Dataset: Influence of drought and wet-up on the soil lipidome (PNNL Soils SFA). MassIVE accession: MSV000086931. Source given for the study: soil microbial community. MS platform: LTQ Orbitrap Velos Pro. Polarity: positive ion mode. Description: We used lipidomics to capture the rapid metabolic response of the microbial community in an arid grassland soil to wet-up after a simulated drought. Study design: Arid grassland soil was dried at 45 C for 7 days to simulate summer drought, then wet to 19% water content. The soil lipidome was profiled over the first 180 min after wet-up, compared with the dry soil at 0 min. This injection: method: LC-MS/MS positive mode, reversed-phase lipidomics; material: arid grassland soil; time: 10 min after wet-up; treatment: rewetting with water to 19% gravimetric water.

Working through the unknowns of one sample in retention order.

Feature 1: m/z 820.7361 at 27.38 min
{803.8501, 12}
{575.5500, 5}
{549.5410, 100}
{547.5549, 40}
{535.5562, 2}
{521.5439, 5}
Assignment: Ion formula probably C51H98NO6+. This scan alone may not settle the call.

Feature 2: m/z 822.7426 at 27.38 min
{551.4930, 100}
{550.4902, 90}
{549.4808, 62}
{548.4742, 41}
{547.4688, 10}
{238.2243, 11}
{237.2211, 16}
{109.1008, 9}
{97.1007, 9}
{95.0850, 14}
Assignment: Ion formula probably C51H98NO6+. What was isolated is the M+2 isotope of that ion.

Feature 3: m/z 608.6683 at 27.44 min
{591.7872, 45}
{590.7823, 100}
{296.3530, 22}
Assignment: Reads as inorganic or metal-containing ion. This scan alone may not settle the call.

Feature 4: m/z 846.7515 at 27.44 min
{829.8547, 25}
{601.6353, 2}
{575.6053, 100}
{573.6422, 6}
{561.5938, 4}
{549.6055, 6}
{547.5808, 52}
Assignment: The ion is C53H100NO6+. This scan alone may not settle the call.

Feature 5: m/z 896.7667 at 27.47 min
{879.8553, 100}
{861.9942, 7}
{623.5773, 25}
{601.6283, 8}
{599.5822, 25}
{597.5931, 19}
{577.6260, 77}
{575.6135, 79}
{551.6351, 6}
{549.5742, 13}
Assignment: Ion formula probably C57H102NO6+. Likely class: Glycerolipids.
Fragment ions: 575.6135 = C40H79O+; 577.6260 = C40H81O+; 597.5931 = C42H77O+; 601.6283 = C42H81O+; 623.5773 = C43H75O2+

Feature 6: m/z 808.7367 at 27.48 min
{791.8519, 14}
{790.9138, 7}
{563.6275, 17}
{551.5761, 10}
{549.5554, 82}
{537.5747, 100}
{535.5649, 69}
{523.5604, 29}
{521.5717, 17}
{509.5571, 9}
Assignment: Ion formula probably C50H98NO6+.

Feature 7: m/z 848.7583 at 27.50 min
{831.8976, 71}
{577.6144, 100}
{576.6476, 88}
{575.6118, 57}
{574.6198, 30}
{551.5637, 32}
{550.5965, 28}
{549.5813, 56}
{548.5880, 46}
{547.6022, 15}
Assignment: The ion is C53H100NO6+. Likely class: Glycerolipids. What was isolated is the M+2 isotope of that ion.

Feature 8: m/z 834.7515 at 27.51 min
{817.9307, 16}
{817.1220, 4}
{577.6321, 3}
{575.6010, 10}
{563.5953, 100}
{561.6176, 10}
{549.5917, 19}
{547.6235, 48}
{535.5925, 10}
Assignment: The ion is C52H100NO6+. This scan alone may not settle the call.

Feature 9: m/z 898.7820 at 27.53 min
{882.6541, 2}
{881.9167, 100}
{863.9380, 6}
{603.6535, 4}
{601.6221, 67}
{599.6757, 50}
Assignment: Ion formula probably C57H104NO6+.

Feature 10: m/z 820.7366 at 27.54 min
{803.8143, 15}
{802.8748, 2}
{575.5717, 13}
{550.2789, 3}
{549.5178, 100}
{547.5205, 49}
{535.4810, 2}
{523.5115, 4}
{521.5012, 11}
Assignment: Ion formula probably C51H98NO6+. This scan alone may not settle the call. Much of the strong signal is not assigned to this ion.

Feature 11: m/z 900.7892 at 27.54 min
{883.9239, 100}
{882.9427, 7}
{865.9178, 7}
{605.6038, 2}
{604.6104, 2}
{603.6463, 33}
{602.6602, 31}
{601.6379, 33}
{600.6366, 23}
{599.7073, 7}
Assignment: The ion is C57H104NO6+. What was isolated is the M+2 isotope of that ion.

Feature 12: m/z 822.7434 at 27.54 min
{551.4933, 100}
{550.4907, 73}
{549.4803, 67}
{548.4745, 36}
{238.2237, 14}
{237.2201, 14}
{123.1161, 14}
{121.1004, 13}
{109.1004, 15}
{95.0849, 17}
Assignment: Ion formula probably C51H98NO6+. What was isolated is the M+2 isotope of that ion.

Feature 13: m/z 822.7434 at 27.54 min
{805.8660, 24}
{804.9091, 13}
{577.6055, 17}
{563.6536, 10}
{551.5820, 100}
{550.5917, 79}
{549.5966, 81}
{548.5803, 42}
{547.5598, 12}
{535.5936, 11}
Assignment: The ion is C51H98NO6+. What was isolated is the M+2 isotope of that ion.

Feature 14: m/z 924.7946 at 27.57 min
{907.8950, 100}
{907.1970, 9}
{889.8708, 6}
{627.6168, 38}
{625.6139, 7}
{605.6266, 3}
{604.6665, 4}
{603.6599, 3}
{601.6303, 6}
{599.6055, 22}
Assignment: Ion formula probably C59H106NO6+. This scan alone may not settle the call. Much of the strong signal is not assigned to this ion.

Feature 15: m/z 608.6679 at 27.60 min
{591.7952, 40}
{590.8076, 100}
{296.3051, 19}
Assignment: Ion formula probably C41H86NO+.
